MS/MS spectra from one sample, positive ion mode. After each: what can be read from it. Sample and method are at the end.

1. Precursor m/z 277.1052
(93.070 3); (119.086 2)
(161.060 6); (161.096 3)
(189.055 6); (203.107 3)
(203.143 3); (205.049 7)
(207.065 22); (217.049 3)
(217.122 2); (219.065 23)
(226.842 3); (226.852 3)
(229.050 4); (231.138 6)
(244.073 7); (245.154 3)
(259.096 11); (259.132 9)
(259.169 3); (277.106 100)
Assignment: Fragments with one fitting formula: 119.086 C9H11+, 93.070 C7H9+. Collision energy 30.

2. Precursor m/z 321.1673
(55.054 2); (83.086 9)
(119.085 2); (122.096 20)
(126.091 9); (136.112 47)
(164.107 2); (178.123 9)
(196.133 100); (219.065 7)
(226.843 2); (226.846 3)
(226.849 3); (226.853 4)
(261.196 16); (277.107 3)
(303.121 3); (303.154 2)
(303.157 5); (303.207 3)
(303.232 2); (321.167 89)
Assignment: Fragments with one fitting formula: 136.112 C9H14N+, 126.091 C7H12NO+, 122.096 C8H12N+, 83.086 C6H11+. Collision energy 30.

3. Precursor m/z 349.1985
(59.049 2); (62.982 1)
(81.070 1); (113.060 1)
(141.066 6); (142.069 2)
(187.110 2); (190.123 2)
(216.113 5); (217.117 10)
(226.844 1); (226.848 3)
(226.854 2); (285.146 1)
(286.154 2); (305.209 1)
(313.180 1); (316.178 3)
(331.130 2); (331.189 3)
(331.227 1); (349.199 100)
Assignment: Ion formula probably C18H30NaO5+. This spectrum alone may not be enough to confirm it. Collision energy 30.
